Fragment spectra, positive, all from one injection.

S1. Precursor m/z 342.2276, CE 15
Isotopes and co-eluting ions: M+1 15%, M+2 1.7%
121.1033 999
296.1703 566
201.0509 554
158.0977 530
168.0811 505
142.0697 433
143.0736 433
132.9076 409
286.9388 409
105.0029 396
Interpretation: Ion formula probably C18H32NO5+. This scan alone may not settle the call. Some main peaks are unassigned, so the spectrum may be mixed. Retention time: 3.8 min.

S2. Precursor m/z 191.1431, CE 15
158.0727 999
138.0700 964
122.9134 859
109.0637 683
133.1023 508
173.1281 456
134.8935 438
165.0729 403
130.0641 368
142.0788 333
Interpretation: Ion formula probably C13H19O+. This spectrum alone may not be enough to confirm it. Some main peaks are unassigned, so the spectrum may be mixed. The spectrum may be mixed. Retention time: 3.8 min.

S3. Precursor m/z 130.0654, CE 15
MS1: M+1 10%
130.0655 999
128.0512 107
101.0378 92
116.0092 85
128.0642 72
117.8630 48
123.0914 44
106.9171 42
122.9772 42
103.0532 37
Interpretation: Ion formula probably C9H8N+. Retention time: 3.8 min.

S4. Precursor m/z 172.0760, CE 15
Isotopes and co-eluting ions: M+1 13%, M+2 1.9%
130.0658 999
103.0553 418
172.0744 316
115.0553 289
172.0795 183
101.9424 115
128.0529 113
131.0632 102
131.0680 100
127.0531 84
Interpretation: Ion formula probably C11H10NO+. Retention time: 3.8 min.
Peak formulas, by exact mass: m/z 103.0553 C8H7+ (loss of C3H3NO); m/z 115.0553 C9H7+ (loss of C2H3NO); m/z 127.0531 C10H7+ (loss of CH3NO); m/z 130.0658 C9H8N+ (loss of C2H2O); m/z 172.0744 precursor

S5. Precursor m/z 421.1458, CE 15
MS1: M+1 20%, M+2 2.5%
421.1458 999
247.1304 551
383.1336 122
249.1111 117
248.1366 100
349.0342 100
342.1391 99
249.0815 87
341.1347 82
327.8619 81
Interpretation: Composition C19H26NaO9+; not identified further. This scan alone may not settle the call. Retention time: 3.9 min.
Peak formulas, by exact mass: m/z 247.1304 C13H20NaO3+ (loss of C6H6O6); m/z 341.1347 C18H22NaO5+ (loss of CH4O4); m/z 421.1458 precursor

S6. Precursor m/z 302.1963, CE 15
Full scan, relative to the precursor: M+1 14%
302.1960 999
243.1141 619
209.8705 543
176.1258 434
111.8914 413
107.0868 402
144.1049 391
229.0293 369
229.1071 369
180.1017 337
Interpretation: Ion formula probably C15H28NO5+. Another ion of the same compound would help confirm this. Some main peaks are unassigned, so the spectrum may be mixed. Retention time: 3.9 min.

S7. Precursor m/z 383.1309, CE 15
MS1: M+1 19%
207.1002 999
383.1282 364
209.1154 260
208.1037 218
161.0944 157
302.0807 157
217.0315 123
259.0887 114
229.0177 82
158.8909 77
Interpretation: C16H24NaO9+; most likely C16H24O9 as [M+Na]+. No structure assigned. This scan alone may not settle the call. Retention time: 3.9 min.
Peak formulas, by exact mass: m/z 161.0944 C9H14NaO+; m/z 207.1002 C10H16NaO3+ (loss of C6H8O6); m/z 209.1154 C10H18NaO3+ (loss of C6H6O6); m/z 217.0315 C6H10NaO7+ (loss of C10H14O2); m/z 383.1282 precursor

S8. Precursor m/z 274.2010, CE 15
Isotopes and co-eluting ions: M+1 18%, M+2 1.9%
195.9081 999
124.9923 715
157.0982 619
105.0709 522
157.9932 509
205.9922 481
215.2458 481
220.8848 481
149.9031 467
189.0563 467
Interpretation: Unknown. Retention time: 3.9 min.

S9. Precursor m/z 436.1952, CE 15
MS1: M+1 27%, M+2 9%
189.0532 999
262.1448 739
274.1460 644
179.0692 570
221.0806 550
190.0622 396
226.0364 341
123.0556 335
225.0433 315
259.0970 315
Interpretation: C22H30NO8+; most likely C22H29NO8 as [M+H]+. No structure assigned. This scan alone may not settle the call. Retention time: 3.9 min.
Peak formulas, by exact mass: m/z 179.0692 C10H11O3+; m/z 189.0532 C11H9O3+; m/z 221.0806 C12H13O4+; m/z 226.0364 C9H8NO6+; m/z 259.0970 C15H15O4+ (loss of C7H15NO4); m/z 262.1448 C15H20NO3+ (loss of C7H10O5); m/z 274.1460 C16H20NO3+ (loss of C6H10O5)

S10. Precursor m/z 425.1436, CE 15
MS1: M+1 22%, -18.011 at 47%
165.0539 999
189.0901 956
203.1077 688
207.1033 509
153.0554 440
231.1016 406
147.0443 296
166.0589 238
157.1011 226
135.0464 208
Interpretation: Ion formula probably C20H25O10+. Retention time: 3.9 min.
Peak formulas, by exact mass: m/z 147.0443 C9H7O2+; m/z 153.0554 C8H9O3+; m/z 157.1011 C12H13+; m/z 165.0539 C9H9O3+; m/z 189.0901 C12H13O2+; m/z 203.1077 C13H15O2+; m/z 207.1033 C12H15O3+; m/z 231.1016 C14H15O3+ (loss of C6H10O7)

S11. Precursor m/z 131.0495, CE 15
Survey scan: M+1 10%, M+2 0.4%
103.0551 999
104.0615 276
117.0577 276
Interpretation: Composition C9H7O+; not identified further. This scan alone may not settle the call. Retention time: 4.0 min.
Peak formulas, by exact mass: m/z 103.0551 C8H7+ (loss of CO)
Candidates for C9H8O2 [M+H-H2O]+, with the chance of each: Cinnamic acid, O=C(O)C=Cc1ccccc1 (0.18); other (0.82)

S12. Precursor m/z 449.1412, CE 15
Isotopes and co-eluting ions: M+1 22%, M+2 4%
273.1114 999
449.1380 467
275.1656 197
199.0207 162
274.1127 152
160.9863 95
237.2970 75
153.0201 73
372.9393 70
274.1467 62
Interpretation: C20H26NaO10+; most likely C20H26O10 as [M+Na]+. No structure assigned. This scan alone may not settle the call. Retention time: 4.0 min.
Peak formulas, by exact mass: m/z 199.0207 C6H8NaO6+; m/z 275.1656 C17H23O3+ (loss of C3H3NaO7); m/z 449.1380 precursor

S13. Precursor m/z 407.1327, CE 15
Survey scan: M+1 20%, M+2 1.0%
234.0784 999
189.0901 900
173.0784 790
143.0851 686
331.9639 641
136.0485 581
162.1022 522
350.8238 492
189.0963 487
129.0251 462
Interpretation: Ion formula probably C20H23O9+. Another ion of the same compound would help confirm this. Some main peaks are unassigned, so the spectrum may be mixed. Retention time: 4.0 min.

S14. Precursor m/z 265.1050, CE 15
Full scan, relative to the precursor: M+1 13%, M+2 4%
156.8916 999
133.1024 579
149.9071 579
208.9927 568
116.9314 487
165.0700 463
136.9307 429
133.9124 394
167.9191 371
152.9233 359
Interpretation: Ion formula probably C14H17O5+. Another ion of the same compound would help confirm this. Some main peaks are unassigned, so the spectrum may be mixed. Retention time: 4.1 min.

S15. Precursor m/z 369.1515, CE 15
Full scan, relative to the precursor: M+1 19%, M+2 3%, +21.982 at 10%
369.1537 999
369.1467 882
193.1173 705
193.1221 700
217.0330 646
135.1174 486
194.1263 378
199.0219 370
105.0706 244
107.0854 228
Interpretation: Ion formula probably C16H26NaO8+. Retention time: 4.1 min.
Peak formulas, by exact mass: m/z 105.0706 C8H9+; m/z 107.0854 C8H11+; m/z 135.1174 C10H15+; m/z 193.1221 C12H17O2+ (loss of C4H9NaO6); m/z 199.0219 C6H8NaO6+ (loss of C10H18O2); m/z 369.1537 precursor

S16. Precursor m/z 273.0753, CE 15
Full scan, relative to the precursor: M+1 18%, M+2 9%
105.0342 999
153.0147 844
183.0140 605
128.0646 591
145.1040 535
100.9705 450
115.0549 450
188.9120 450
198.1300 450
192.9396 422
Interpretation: Ion formula probably C15H13O5+. Some main peaks are unassigned, so the spectrum may be mixed. Retention time: 4.1 min.

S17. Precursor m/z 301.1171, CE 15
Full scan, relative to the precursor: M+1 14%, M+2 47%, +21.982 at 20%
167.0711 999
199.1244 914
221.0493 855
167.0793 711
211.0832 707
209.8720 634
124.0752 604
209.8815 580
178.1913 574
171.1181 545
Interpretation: Ion formula probably C16H17N2O4+. This scan alone may not settle the call. Some main peaks are unassigned, so the spectrum may be mixed. Retention time: 4.2 min.

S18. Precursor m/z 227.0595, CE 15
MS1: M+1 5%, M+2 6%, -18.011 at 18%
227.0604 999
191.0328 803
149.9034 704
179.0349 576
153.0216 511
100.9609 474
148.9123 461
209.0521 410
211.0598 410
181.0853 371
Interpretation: Ion formula probably C8H11N4O2S+. This scan alone may not settle the call. Some main peaks are unassigned, so the spectrum may be mixed. Retention time: 4.3 min.

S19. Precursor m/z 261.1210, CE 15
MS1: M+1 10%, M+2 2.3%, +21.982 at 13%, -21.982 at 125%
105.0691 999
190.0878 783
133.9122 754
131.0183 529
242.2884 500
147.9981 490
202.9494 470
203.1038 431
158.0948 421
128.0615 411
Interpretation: Composition C12H18N2NaO3+; not identified further. Another ion of the same compound would help confirm this. Some main peaks are unassigned, so the spectrum may be mixed. Retention time: 4.3 min.

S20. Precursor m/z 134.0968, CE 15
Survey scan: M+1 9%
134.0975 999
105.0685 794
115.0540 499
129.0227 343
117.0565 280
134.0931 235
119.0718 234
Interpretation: Ion formula probably C9H12N+. This scan alone may not settle the call. Retention time: 4.3 min.

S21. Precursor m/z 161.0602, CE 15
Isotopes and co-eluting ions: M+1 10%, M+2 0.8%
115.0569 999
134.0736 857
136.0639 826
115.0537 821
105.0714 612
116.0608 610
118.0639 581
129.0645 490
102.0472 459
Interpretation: Ion formula probably C10H9O2+. Retention time: 4.3 min.

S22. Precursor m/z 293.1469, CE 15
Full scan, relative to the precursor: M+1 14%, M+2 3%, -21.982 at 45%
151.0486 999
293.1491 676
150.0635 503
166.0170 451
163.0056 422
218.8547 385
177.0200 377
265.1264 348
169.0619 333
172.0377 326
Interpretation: Composition C13H22N2NaO4+; not identified further. This scan alone may not settle the call. Some main peaks are unassigned, so the spectrum may be mixed. Retention time: 4.4 min.

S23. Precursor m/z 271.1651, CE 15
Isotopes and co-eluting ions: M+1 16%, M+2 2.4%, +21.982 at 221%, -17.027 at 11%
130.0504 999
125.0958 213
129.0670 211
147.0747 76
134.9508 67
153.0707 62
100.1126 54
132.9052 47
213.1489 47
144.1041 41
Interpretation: A weak lead: FA 8:1 amide of glutamine, C13H22N2O4, [M+H]+. Retention time: 4.4 min.
Peak formulas, by exact mass: m/z 100.1126 C6H14N+ (loss of C7H9NO4); m/z 125.0958 C8H13O+ (loss of C5H10N2O3); m/z 129.0670 C5H9N2O2+ (loss of C8H14O2); m/z 130.0504 C5H8NO3+ (loss of C8H15NO); m/z 153.0707 C12H9+ (loss of CH14N2O4); m/z 213.1489 C12H21O3+ (loss of CH2N2O)

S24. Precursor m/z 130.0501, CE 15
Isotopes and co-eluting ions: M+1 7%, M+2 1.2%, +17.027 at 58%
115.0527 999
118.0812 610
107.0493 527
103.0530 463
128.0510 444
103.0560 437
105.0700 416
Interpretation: Composition C5H8NO3+; not identified further. May be an in-source fragment. Some main peaks are unassigned, so the spectrum may be mixed. Retention time: 4.4 min.

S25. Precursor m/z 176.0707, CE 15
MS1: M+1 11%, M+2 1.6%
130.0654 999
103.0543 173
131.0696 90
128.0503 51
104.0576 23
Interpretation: [M+H]+ of C10H9NO2; best candidate, uncertain: Indole-3-acetic acid, O=C(O)Cc1c[nH]c2ccccc12. Retention time: 4.4 min.
Peak formulas, by exact mass: m/z 103.0543 C8H7+ (loss of C2H3NO2); m/z 128.0503 C9H6N+ (loss of CH4O2); m/z 130.0654 C9H8N+ (loss of CH2O2)
Candidates for C10H9NO2 [M+H]+, with the chance of each: Indole-3-acetic acid, O=C(O)Cc1c[nH]c2ccccc12 (0.56); other (0.44)

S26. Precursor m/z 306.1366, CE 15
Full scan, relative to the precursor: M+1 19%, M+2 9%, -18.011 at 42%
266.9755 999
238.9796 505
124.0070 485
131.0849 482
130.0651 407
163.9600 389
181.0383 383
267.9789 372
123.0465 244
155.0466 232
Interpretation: Fragments with one fitting formula: 130.0651 C9H8N+. Commonly read as 130.0651 (indole methylene), though other structures fit. Retention time: 4.5 min.

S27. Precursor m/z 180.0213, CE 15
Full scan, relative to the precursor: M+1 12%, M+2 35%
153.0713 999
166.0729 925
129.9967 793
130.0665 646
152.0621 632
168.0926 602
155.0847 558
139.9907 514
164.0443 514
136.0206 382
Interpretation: Ion formula probably C9H7ClNO+. This scan alone may not settle the call. Some main peaks are unassigned, so the spectrum may be mixed. Retention time: 4.5 min.

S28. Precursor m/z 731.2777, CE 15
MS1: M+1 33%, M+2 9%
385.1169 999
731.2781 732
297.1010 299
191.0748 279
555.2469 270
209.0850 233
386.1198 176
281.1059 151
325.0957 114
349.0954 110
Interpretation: Neutral losses: C6H8O6 to 555.2469. Candidate ion formulas, none certain: C39H43N2O12+ (score 0.45, explains 97%). Retention time: 4.5 min.

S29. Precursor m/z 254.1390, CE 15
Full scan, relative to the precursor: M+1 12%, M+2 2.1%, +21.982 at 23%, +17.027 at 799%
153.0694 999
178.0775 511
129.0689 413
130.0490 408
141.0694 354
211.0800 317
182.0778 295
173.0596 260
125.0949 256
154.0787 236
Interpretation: Composition C13H20NO4+; not identified further. Another ion of the same compound would help confirm this. Some main peaks are unassigned, so the spectrum may be mixed. Retention time: 4.5 min.

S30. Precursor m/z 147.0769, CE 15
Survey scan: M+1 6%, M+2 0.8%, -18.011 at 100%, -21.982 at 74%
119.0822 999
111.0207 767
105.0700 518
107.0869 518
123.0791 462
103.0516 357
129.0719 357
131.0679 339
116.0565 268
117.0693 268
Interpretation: Ion formula probably C5H11N2O3+. This scan alone may not settle the call. Some main peaks are unassigned, so the spectrum may be mixed. Retention time: 4.5 min.

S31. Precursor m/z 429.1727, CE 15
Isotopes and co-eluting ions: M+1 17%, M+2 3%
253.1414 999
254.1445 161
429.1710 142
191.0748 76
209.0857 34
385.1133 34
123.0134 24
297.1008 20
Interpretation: Composition C18H30NaO10+; not identified further. This scan alone may not settle the call. Retention time: 4.6 min.
Peak formulas, by exact mass: m/z 253.1414 C12H22NaO4+ (loss of C6H8O6); m/z 429.1710 precursor

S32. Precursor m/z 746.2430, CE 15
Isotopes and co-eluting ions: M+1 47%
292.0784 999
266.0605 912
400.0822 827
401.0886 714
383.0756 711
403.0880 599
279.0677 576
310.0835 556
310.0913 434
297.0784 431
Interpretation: Not annotated. Retention time: 4.6 min.

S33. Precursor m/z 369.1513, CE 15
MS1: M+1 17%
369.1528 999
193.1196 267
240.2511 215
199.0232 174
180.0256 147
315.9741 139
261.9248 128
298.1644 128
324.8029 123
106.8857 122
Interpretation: Ion formula probably C16H26NaO8+. This scan alone may not settle the call. Retention time: 4.6 min.

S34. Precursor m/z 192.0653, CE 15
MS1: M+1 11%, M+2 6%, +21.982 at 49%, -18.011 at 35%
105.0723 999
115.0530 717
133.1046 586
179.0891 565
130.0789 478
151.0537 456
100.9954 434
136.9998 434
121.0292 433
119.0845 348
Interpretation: Composition C10H10NO3+; not identified further. This scan alone may not settle the call. Some main peaks are unassigned, so the spectrum may be mixed. Retention time: 4.7 min.

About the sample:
Mass spectrometer: Waters SYNAPT G2-S
